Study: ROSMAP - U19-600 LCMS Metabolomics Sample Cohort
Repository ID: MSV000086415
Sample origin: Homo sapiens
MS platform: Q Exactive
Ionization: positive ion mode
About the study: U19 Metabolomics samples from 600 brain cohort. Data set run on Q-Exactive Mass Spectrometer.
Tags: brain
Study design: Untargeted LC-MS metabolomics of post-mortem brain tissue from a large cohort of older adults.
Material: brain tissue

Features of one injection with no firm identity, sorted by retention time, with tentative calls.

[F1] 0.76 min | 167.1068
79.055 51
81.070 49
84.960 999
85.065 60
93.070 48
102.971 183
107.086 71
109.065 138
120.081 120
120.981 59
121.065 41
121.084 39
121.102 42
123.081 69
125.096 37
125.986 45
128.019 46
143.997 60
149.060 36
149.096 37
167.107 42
Low-mass fragments fit 120.081 C8H10N+, 109.065 C7H9O+, 107.086 C8H11+.

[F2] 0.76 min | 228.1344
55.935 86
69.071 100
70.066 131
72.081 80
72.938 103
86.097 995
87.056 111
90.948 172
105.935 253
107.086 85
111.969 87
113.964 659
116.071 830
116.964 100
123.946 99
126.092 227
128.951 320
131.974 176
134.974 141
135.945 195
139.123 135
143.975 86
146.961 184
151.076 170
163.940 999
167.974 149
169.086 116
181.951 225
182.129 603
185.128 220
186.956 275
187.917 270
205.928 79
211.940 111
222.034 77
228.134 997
Mass differences fit HNCO to 185.128, CH2O2 to 182.129. Ion formula probably C10H18N3O3+.

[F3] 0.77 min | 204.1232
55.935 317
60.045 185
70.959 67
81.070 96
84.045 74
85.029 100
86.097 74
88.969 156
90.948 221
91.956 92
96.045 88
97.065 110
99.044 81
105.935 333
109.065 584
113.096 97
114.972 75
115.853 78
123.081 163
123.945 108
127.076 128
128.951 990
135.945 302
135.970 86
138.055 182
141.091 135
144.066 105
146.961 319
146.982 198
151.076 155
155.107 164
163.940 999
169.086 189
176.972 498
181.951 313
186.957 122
Mass differences fit H2O + NH3 to 169.086. Likely formula C9H14O4 ([M+NH4]+, ion C9H18NO4+). Much of the strong signal is not assigned to this ion.

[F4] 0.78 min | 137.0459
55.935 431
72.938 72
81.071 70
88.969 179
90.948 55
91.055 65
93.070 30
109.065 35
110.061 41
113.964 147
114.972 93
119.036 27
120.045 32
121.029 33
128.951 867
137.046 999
Ion formula probably C5H5N4O+. This scan alone may not settle the call. Much of the strong signal is not assigned to this ion.

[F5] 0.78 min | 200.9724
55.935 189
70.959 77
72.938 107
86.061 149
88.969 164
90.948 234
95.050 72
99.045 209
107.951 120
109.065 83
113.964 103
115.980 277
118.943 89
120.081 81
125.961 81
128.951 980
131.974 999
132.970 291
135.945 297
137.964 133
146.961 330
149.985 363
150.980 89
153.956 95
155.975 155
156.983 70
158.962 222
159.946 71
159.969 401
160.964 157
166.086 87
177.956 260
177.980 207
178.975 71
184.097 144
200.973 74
Reads as iron adduct ion (FeC5H7NO4+).

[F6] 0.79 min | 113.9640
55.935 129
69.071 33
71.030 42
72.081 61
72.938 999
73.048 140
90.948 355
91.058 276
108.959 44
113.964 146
Reads as iron adduct ion (FeC2H4NO+).

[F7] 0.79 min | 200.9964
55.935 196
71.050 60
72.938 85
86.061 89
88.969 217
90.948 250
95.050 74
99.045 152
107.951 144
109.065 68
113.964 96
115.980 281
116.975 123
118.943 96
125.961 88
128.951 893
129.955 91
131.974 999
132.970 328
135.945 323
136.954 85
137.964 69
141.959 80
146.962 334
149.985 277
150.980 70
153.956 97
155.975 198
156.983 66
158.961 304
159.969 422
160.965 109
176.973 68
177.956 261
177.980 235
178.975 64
Reads as inorganic or metal-containing ion.

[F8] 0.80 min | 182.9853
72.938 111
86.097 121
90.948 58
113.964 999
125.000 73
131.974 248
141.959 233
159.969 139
Reads as inorganic or metal-containing ion.

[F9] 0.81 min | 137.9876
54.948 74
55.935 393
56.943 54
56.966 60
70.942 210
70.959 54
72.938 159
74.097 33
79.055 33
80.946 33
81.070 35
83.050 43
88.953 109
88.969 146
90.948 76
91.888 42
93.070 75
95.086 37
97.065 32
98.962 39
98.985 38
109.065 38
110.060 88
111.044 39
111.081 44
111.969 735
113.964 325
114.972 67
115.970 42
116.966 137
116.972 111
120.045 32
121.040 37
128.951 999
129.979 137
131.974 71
Reads as inorganic or metal-containing ion.

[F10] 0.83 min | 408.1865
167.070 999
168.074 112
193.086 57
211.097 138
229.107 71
Tentatively COc1cc(CC(O)CO)cc(OC)c1OC1OC(CO)C(O)C(O)C1O or a related isomer (C17H26O10, [M+NH4]+).
Structure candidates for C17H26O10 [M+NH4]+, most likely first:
COc1cc(CC(O)CO)cc(OC)c1OC1OC(CO)C(O)C(O)C1O (0.53)
Todatriol glucoside, COc1cc(CC(O)COC2OC(CO)C(O)C(O)C2O)cc(O)c1OC (0.10)
COc1cc(CC(O)COC2OC(CO)C(O)C(O)C2O)cc(OC)c1O (0.06)
other (0.31)

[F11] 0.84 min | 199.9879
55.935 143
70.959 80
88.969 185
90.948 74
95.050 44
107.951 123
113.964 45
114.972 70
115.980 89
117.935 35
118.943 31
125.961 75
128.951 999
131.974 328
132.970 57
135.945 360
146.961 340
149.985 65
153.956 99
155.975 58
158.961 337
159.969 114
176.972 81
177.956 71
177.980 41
Reads as inorganic or metal-containing ion.

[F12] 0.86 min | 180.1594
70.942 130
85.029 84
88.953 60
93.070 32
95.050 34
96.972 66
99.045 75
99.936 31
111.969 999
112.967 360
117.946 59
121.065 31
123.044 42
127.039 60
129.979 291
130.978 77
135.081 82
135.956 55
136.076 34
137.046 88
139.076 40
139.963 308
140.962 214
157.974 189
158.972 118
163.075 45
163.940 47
Reads as inorganic or metal-containing ion. This scan alone may not settle the call.

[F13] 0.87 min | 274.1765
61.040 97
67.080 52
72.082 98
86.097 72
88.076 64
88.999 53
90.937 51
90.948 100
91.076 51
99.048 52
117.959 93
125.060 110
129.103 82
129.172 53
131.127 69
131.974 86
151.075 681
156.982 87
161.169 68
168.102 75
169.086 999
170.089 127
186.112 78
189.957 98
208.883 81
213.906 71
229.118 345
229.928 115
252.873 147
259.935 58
Mass differences fit C2H7N to 229.118. Likely formula C12H23N3O4 ([M+H]+, ion C12H24N3O4+). This scan alone may not settle the call.
Structure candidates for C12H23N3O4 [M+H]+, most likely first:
Gly-Val-Val, CC(C)C(NC(=O)C(NC(=O)CN)C(C)C)C(=O)O (0.37)
Val-Gly-Val, CC(C)C(N)C(=O)NCC(=O)NC(C(=O)O)C(C)C (0.04)
other (0.59)

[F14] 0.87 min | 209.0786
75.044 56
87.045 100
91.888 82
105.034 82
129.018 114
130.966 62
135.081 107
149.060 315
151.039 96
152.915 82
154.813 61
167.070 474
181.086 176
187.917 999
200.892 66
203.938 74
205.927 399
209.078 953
Composition C9H14NaO4+; not identified further. This ion alone may not settle the call.

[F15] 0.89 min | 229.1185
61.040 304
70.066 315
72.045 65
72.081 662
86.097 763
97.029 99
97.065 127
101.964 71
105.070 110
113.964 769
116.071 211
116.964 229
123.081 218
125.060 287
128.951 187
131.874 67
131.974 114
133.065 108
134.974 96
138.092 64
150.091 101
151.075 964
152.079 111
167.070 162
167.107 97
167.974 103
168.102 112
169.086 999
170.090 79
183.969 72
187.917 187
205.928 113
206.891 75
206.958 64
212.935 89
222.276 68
Likely formula C10H16N2O4 ([M+H]+, ion C10H17N2O4+).

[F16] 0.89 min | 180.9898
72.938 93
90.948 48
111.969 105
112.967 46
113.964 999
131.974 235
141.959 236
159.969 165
Reads as inorganic or metal-containing ion.
